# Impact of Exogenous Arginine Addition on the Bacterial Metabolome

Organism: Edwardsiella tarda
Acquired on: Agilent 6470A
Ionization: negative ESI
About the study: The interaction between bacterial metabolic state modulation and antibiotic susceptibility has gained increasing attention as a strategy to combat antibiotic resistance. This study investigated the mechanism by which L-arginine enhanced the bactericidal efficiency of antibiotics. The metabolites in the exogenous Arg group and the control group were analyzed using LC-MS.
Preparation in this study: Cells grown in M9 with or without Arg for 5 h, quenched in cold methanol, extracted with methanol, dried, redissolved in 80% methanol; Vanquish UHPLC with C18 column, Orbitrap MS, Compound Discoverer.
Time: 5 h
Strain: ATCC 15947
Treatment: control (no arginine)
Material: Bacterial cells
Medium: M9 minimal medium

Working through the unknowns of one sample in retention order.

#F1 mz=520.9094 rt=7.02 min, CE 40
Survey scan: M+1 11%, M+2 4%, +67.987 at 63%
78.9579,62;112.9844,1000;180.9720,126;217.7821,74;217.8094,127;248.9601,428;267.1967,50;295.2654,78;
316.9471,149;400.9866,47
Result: Reads as inorganic or metal-containing ion.

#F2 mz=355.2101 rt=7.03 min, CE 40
78.9578,90;228.9892,71;266.9869,117;269.2124,75 C16H29O3- (loss of CH3NaO3);287.2226,1000 C16H31O4- (loss of CHNaO2);306.9811,82;309.2043,379 C16H30NaO4- (loss of CH2O2);314.9832,359;
334.9905,250;355.2089,204 C17H32NaO6- precursor
Result: Ion formula probably C17H32NaO6-. Another ion of the same compound would help confirm this. The spectrum may be mixed.

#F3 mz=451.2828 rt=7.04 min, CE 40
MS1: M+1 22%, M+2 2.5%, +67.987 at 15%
283.2638,1000 C18H35O2-;390.9812,49;410.9854,44;430.9875,42;451.2820,139 C22H44O7P- precursor
Result: [M-H]- of C22H45O7P; a weak lead is CCCCCCCCCCCCCCCCCC(=O)OCC(O)COP(=O)(O)OC or something close to it.
Candidates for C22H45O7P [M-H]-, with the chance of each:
- CCCCCCCCCCCCCCCCCC(=O)OCC(O)COP(=O)(O)OC: 0.35
- not listed: 0.65

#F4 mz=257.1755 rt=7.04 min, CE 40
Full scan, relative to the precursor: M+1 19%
92.9943,26;116.9272,104;188.9965,33;195.1745,364 C13H23O- (loss of CH2O3);216.9891,75;218.2614,157;228.9887,31;236.9965,30;
239.1646,418 C14H23O3- (loss of H2O);257.1754,1000 C14H25O4- precursor
Result: [M-H]- of C14H26O4; a weak lead is Tetradecanedioic acid, O=C(O)CCCCCCCCCCCCC(=O)O or something close to it. Class: Fatty Acyls.
Candidates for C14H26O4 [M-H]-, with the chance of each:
- Tetradecanedioic acid, O=C(O)CCCCCCCCCCCCC(=O)O: 0.51
- 3,7-dimethyldodecanedioic acid, CC(CCCCC(=O)O)CCCC(C)CC(=O)O: 0.05
- not listed: 0.44

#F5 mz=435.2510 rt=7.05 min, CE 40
78.9577,136 O3P-;110.9839,92 CH4O4P-;167.0104,102 C4H8O5P-;185.0211,51 C4H10O6P-;267.1963,1000 C16H27O3-;267.2325,654 C17H31O2-;268.1994,49
Result: Likely the lipid LPA 18:1 (C21H41O7P, [M-H]-). This scan alone may not settle the call. The spectrum may be mixed.

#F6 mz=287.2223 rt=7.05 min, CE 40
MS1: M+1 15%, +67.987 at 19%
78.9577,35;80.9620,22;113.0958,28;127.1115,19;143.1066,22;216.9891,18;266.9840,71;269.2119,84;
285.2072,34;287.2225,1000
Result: Ion C16H31O4-, likely [M-H]- of C16H32O4; structure open.

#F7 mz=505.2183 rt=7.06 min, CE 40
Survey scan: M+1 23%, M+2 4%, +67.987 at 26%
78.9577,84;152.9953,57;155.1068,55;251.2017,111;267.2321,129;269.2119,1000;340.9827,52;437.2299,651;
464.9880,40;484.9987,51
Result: Tentative formulas, best first: C23H38O10P- (score 0.57, explains 73%). Top candidate: [M-H]- of C23H39O10P. If C23H38O10P-: fragments: 269.2119 C16H29O3-, 267.2321 C17H31O2-, 251.2017 C16H27O2-, 155.1068 C9H15O2-, 152.9953 C3H6O5P-, 78.9577 O3P-.

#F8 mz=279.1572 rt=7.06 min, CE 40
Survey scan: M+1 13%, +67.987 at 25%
190.9908,34;211.1694,196 C13H23O2- (loss of CHNaO2);218.9867,25;231.1355,48 C13H20NaO2- (loss of CH4O2);235.1129,37;238.9932,65;251.1623,49 C13H24NaO3- (loss of CO);258.9998,40;
263.1264,34 C13H20NaO4- (loss of CH4);279.1574,1000 C14H24NaO4- precursor
Result: A weak lead: FA 14:1;O2, C14H26O4, [M+Na-2H]-. Another ion of the same compound would help confirm this.

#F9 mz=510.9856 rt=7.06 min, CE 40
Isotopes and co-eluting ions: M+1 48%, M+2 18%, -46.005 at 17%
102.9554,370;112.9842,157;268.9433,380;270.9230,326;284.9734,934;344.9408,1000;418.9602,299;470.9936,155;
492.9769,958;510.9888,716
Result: Reads as inorganic or metal-containing ion.

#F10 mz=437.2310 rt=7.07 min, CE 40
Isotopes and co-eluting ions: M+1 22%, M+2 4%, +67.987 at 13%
78.9577,46 O3P-;110.9838,42 CH4O4P-;155.1065,70 C9H15O2-;185.0209,40 C4H10O6P-;251.2013,128 C16H27O2-;269.2121,1000 C16H29O3-;437.2301,326 C20H38O8P- precursor
Result: Ion C20H38O8P-, likely [M-H]- of C20H39O8P; structure open.

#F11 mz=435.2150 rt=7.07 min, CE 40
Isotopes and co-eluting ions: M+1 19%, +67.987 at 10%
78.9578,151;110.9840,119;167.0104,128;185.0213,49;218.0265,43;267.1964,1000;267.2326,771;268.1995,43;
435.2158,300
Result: Tentative formulas, best first: C20H36O8P- (score 0.86, explains 74%). Top candidate: [M-H]- of C20H37O8P. If C20H36O8P-: fragment formulas: 267.2326 C17H31O2-, 267.1964 C16H27O3-, 185.0213 C4H10O6P-, 167.0104 C4H8O5P-, 110.9840 CH4O4P-, 78.9578 O3P-.

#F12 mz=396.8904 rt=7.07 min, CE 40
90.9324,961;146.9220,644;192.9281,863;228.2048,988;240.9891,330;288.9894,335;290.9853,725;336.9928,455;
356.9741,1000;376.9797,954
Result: Reads as inorganic or metal-containing ion. The spectrum may be mixed.

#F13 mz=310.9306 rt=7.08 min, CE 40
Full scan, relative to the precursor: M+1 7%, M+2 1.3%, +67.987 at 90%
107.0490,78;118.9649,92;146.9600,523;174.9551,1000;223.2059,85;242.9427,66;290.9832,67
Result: Reads as inorganic or metal-containing ion.

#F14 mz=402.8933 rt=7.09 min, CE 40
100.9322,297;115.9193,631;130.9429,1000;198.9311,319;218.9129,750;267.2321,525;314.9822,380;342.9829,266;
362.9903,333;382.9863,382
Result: Reads as inorganic or metal-containing ion. The spectrum may be mixed.

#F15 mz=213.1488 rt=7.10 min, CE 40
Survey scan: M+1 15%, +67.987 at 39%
59.0126,1000 C2H3O2-;144.9901,40;153.1274,57 C10H17O- (loss of C2H4O2);192.9896,54;213.1489,476 C12H21O3- precursor
Result: Ion formula probably C12H21O3-.
